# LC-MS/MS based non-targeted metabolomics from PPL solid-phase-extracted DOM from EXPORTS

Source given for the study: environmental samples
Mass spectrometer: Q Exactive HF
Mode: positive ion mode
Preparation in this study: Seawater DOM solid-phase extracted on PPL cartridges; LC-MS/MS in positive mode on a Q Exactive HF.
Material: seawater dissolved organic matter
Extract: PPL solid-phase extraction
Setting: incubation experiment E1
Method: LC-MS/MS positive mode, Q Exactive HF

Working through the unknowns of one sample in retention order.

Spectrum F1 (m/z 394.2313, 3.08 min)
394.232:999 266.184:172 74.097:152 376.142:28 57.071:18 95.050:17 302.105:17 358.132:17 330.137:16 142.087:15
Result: Tentative composition C18H33N3NaO5+.
Peaks: 57.071 C4H9+ | 74.097 C4H12N+ | 95.050 C6H7O+ | 142.087 C7H12NO2+ | 266.184 C12H25N3NaO2+ | 394.232 precursor

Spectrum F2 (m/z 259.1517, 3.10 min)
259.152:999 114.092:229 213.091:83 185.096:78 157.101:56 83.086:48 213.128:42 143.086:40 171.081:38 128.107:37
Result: Ion formula C11H24NaO5+; adduct and structure open. Another ion of the same compound would help confirm this.

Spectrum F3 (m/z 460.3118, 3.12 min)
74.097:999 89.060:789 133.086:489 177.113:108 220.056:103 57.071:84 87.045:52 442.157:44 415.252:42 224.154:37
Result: Tentative composition C20H46NO10+.
Peaks: 57.071 C4H9+ | 87.045 C4H7O2+ | 89.060 C4H9O2+ | 133.086 C6H13O3+ | 177.113 C8H17O4+

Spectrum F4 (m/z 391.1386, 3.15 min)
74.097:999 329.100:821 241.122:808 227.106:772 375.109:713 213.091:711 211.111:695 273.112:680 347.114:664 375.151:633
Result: Likely formula C20H22O8 ([M+H]+, ion C20H23O8+).
Peaks: 211.111 C15H15O+ | 213.091 C14H13O2+ | 241.122 C16H17O2+ | 273.112 C16H17O4+ | 347.114 C18H19O7+ (C2H4O lost) | 375.109 C19H19O8+ (CH4 lost)

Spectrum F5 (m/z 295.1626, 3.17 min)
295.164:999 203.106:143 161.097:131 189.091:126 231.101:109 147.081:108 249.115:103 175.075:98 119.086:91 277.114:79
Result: Tentative composition C13H24N2NaO4+. Another ion of the same compound would help confirm this.
Peaks: 119.086 C9H11+ | 147.081 C10H11O+ | 161.097 C11H13O+ | 189.091 C12H13O2+ | 203.106 C13H15O2+ (H9N2NaO2 lost) | 295.164 precursor

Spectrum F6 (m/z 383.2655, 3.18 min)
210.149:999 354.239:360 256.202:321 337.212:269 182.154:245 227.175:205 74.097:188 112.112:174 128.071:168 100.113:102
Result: Likely formula C19H34N4O4 ([M+H]+, ion C19H35N4O4+).
Peaks: 74.097 C4H12N+ | 100.113 C6H14N+ | 112.112 C7H14N+ | 128.071 C6H10NO2+ | 182.154 C11H20NO+ | 210.149 C12H20NO2+ | 227.175 C12H23N2O2+ | 256.202 C13H26N3O2+ | 337.212 C18H29N2O4+ (CH6N2 lost) | 354.239 C18H32N3O4+ (CH3N lost)

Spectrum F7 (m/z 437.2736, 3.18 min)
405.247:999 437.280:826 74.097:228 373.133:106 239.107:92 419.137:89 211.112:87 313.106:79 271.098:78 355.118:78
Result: Neutral losses: CH4O to 405.247. Small ions: 74.097 C4H12N+. Formula: undetermined. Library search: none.

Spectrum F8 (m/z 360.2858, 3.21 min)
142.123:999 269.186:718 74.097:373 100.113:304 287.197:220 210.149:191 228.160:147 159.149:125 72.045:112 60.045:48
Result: Likely formula C18H34N2O4 ([M+NH4]+, ion C18H38N3O4+). This scan alone may not settle the call.
Peaks: 60.045 C2H6NO+ | 72.045 C3H6NO+ | 74.097 C4H12N+ | 100.113 C6H14N+ | 142.123 C8H16NO+ | 159.149 C8H19N2O+ | 228.160 C12H22NO3+ | 287.197 C14H27N2O4+ (C4H11N lost)

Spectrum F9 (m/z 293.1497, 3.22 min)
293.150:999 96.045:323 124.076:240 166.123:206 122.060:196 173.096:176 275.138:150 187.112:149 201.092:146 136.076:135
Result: Tentative composition C15H21N2O4+.
Peaks: 96.045 C5H6NO+ | 122.060 C7H8NO+ | 124.076 C7H10NO+ | 136.076 C8H10NO+ | 166.123 C10H16NO+ | 173.096 C12H13O+ | 187.112 C13H15O+ | 201.092 C13H13O2+ (C2H8N2O2 lost) | 293.150 precursor

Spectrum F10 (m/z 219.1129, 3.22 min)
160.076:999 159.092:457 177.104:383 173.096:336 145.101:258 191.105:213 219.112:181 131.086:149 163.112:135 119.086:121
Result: [M+H]+ of C12H14N2O2; a weak lead is N-Acetylserotonin, CC(=O)NCCc1c[nH]c2ccc(O)cc12 or something close to it. Class: Indoles and derivatives.
Chance of each structure for C12H14N2O2 [M+H]+: N-Acetylserotonin, CC(=O)NCCc1c[nH]c2ccc(O)cc12, p=0.09 | N-[2-(2-oxo-1,3-dihydroindol-3-yl)ethyl]acetamide, CC(=O)NCCC1C(=O)Nc2ccccc21, p=0.09 | 1-acetyl-1,2,3,3a,8,8ahexahydropyrrolo[2,3-b]indol-3a-ol, CC(=O)N1CCC2(O)c3ccccc3NC12, p=0.04 | none of these, p=0.78
Peaks: 119.086 C9H11+ | 131.086 C10H11+ (C2H4N2O2 lost) | 145.101 C11H13+ (CH2N2O2 lost) | 159.092 C10H11N2+ (C2H4O2 lost) | 160.076 C10H10NO+ (C2H5NO lost) | 163.112 C11H15O+ (CN2O lost) | 219.112 precursor

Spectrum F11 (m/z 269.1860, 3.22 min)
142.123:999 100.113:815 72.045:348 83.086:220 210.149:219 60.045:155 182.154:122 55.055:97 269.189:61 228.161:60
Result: Tentative composition C14H25N2O3+.
Peaks: 55.055 C4H7+ | 60.045 C2H6NO+ | 72.045 C3H6NO+ | 83.086 C6H11+ | 100.113 C6H14N+ | 142.123 C8H16NO+ | 182.154 C11H20NO+ (C3H5NO2 lost) | 210.149 C12H20NO2+ (C2H5NO lost) | 228.161 C12H22NO3+ (C2H3N lost) | 269.189 precursor

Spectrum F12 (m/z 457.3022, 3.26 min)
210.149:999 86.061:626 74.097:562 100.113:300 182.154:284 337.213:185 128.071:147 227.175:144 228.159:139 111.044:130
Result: Likely formula C22H40N4O6 ([M+H]+, ion C22H41N4O6+). Class: Carboxylic acids and derivatives. This scan alone may not settle the call.
Chance of each structure for C22H40N4O6 [M+H]+: NC(=O)CCCCC(=O)NCCCCCCNC(=O)CCCCC(=O)NCCCC(=O)O (in silico), p=0.15 | none of these, p=0.85
Peaks: 74.097 C4H12N+ | 86.061 C4H8NO+ | 100.113 C6H14N+ | 111.044 C6H7O2+ | 128.071 C6H10NO2+ | 182.154 C11H20NO+ | 210.149 C12H20NO2+ | 227.175 C12H23N2O2+ | 228.159 C12H22NO3+ | 337.213 C18H29N2O4+

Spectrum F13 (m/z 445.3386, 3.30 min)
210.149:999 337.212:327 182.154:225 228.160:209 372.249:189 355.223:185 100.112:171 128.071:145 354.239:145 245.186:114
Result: Small ions: 128.071 C6H10NO2+, 100.112 C6H14N+. Tentative formulas, best first: C22H45N4O5+ (78% of fragment height). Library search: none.

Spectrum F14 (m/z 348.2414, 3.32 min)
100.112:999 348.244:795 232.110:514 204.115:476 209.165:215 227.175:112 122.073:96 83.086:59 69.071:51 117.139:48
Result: Tentative composition C17H35ClN3O2+.
Chance of each structure for C17H34ClN3O2 [M+H]+: NCCCCCCNC(=O)CCCCC(=O)NCCCCCCl (in silico), p=0.17 | none of these, p=0.83
Peaks: 69.071 C5H9+ | 83.086 C6H11+ | 100.112 C6H14N+ | 117.139 C6H17N2+ | 122.073 C5H13ClN+ | 204.115 C10H19ClNO+ | 227.175 C12H23N2O2+ | 232.110 C11H19ClNO2+ | 348.244 precursor

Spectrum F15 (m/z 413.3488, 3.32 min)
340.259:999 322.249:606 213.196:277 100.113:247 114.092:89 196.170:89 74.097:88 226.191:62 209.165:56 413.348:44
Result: Tentative composition C22H45N4O3+.
Peaks: 74.097 C4H12N+ | 100.113 C6H14N+ | 114.092 C6H12NO+ | 196.170 C12H22NO+ | 209.165 C12H21N2O+ | 213.196 C12H25N2O+ | 226.191 C12H24N3O+ | 340.259 C18H34N3O3+ (C4H11N lost) | 413.348 precursor

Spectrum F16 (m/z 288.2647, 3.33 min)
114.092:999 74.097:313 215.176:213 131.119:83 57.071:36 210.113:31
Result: Tentative formulas, best first: C15H34N3O2+ (68% of fragment height). Top candidate: [M+H]+ of C15H33N3O2. Assuming C15H34N3O2+: peaks explained: 215.176 C11H23N2O2+, 131.119 C6H15N2O+, 114.092 C6H12NO+, 74.097 C4H12N+. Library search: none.

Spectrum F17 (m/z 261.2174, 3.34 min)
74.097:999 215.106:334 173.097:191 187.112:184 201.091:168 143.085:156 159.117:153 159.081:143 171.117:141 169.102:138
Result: Tentative composition C13H29N2O3+. This scan alone may not settle the call.

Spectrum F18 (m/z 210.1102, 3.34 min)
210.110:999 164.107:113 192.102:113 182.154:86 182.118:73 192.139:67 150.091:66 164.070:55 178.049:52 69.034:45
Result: Ion formula C9H17NNaO3+; adduct and structure open. Another ion of the same compound would help confirm this.

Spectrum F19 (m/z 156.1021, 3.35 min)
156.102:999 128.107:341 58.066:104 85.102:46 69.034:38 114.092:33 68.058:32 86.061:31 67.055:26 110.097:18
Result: Likely formula C8H13NO2 ([M+H]+, ion C8H14NO2+).
Chance of each structure for C8H13NO2 [M+H]+: 3,3,4,4-tetramethylpyrrolidine-2,5-dione, CC1(C)C(=O)NC(=O)C1(C)C, p=0.12 | 3-methyl-4-propan-2-ylpyrrolidine-2,5-dione, CC(C)C1C(=O)NC(=O)C1C, p=0.03 | none of these, p=0.85
Peaks: 58.066 C3H8N+ (C5H6O2 lost) | 67.055 C5H7+ (C3H7NO2 lost) | 69.034 C4H5O+ (C4H9NO lost) | 85.102 C6H13+ (C2HNO2 lost) | 86.061 C4H8NO+ (C4H6O lost) | 110.097 C7H12N+ (CH2O2 lost) | 114.092 C6H12NO+ (C2H2O lost) | 128.107 C7H14NO+ (CO lost) | 156.102 precursor

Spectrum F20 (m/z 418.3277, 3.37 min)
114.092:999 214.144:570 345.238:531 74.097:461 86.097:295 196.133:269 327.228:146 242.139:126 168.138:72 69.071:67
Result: Small ions: 114.092 C6H12NO+, 86.097 C5H12N+, 74.097 C4H12N+, 69.071 C5H9+. Possible markers: 86.097 (leucine or isoleucine immonium). Tentative formulas, best first: C21H44N3O5+ (76% of fragment height). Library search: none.

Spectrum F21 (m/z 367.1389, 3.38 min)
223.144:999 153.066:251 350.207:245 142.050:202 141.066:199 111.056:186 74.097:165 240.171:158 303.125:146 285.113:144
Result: Likely formula C18H22O8 ([M+H]+, ion C18H23O8+). Some main peaks are unassigned, so the spectrum may be mixed.

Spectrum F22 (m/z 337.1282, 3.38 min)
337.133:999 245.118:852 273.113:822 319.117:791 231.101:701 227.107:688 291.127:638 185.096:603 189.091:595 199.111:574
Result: Likely formula C17H20O7 ([M+H]+, ion C17H21O7+).
Peaks: 185.096 C13H13O+ | 189.091 C12H13O2+ | 199.111 C14H15O+ | 227.107 C15H15O2+ | 245.118 C15H17O3+ (C2H4O4 lost) | 273.113 C16H17O4+ (CH2O2 + H2O lost) | 337.133 precursor

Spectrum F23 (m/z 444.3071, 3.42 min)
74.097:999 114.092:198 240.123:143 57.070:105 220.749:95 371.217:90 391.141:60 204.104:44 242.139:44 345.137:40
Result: Likely formula C22H41N3O6 ([M+H]+, ion C22H42N3O6+). This scan alone may not settle the call.
Peaks: 57.070 C4H9+ | 74.097 C4H12N+ | 114.092 C6H12NO+ | 242.139 C12H20NO4+

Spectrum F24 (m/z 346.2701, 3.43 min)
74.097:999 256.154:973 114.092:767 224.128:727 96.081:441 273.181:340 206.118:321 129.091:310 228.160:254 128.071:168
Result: Tentative composition C17H36N3O4+. This scan alone may not settle the call.
Peaks: 74.097 C4H12N+ | 96.081 C6H10N+ | 114.092 C6H12NO+ | 128.071 C6H10NO2+ | 129.091 C7H13O2+ | 228.160 C12H22NO3+ | 273.181 C13H25N2O4+ (C4H11N lost)

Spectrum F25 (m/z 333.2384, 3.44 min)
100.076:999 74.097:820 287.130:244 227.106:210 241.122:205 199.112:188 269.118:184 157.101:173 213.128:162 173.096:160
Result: Small ions: 100.076 C5H10NO+, 74.097 C4H12N+. Tentative formulas, best first: C16H33N2O5+ (42% of fragment height). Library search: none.

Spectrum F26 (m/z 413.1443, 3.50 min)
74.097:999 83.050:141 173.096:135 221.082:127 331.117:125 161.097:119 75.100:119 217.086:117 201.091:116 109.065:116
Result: Likely formula C19H24O10 ([M+H]+, ion C19H25O10+).

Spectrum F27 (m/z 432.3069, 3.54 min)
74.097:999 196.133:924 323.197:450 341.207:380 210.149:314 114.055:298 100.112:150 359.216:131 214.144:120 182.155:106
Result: Tentative composition C21H42N3O6+.
Peaks: 74.097 C4H12N+ | 100.112 C6H14N+ | 114.055 C5H8NO2+ | 182.155 C11H20NO+ | 196.133 C11H18NO2+ | 210.149 C12H20NO2+ | 214.144 C11H20NO3+

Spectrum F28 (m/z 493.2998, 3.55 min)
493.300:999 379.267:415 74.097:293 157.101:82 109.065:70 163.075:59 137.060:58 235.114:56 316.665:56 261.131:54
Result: Likely formula C23H42N4O6 ([M+Na]+, ion C23H42N4NaO6+). Another ion of the same compound would help confirm this.
Peaks: 74.097 C4H12N+ | 109.065 C7H9O+ | 137.060 C8H9O2+ | 157.101 C12H13+ | 163.075 C10H11O2+ | 261.131 C10H22NaO6+ | 493.300 precursor

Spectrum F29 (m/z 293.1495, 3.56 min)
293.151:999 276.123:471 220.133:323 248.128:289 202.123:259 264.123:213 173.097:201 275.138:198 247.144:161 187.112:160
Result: Tentative composition C15H21N2O4+.
Peaks: 173.097 C12H13O+ | 187.112 C13H15O+ | 202.123 C13H16NO+ (C2H5NO3 lost) | 220.133 C13H18NO2+ (C2H3NO2 lost) | 293.151 precursor

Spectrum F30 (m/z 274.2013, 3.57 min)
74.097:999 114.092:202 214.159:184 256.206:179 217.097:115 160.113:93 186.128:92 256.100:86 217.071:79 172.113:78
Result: Small ions: 114.092 C6H12NO+, 74.097 C4H12N+. Tentative formulas, best first: C14H28NO4+ (48% of fragment height). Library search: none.

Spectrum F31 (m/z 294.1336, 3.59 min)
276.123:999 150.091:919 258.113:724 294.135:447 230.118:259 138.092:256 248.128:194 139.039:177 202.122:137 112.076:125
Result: Likely formula C15H19NO5 ([M+H]+, ion C15H20NO5+).
Peaks: 112.076 C6H10NO+ | 138.092 C8H12NO+ | 139.039 C7H7O3+ | 150.091 C9H12NO+ | 230.118 C14H16NO2+ (CH2O2 + H2O lost) | 248.128 C14H18NO3+ (CH2O2 lost) | 258.113 C15H16NO3+ (2 H2O lost) | 294.135 precursor

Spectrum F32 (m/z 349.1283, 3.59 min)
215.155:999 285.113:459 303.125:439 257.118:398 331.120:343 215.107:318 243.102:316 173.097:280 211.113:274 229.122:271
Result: Likely formula C18H20O7 ([M+H]+, ion C18H21O7+).
Peaks: 173.097 C12H13O+ | 211.113 C15H15O+ | 215.107 C14H15O2+ | 243.102 C15H15O3+ | 257.118 C16H17O3+ (C2H4O4 lost) | 285.113 C17H17O4+ (CH2O2 + H2O lost) | 331.120 C18H19O6+ (H2O lost)

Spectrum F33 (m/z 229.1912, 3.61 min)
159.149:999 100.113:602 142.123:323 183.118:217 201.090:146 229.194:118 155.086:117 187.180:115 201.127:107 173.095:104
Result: [M+H]+ of C12H24N2O2; a weak lead is N-(6-acetamidohexyl)butanamide, CCCC(=O)NCCCCCCNC(C)=O or something close to it.
Chance of each structure for C12H24N2O2 [M+H]+: N-(6-acetamidohexyl)butanamide, CCCC(=O)NCCCCCCNC(C)=O, p=0.17 | none of these, p=0.83
Peaks: 100.113 C6H14N+ | 142.123 C8H16NO+ (C4H9NO lost) | 159.149 C8H19N2O+ (C4H6O lost) | 229.194 precursor

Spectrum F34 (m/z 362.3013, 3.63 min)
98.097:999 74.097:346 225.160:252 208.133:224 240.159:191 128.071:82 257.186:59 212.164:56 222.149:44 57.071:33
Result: Small ions: 128.071 C6H10NO2+, 98.097 C6H12N+, 74.097 C4H12N+. Tentative formulas, best first: C18H40N3O4+ (54% of fragment height). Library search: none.
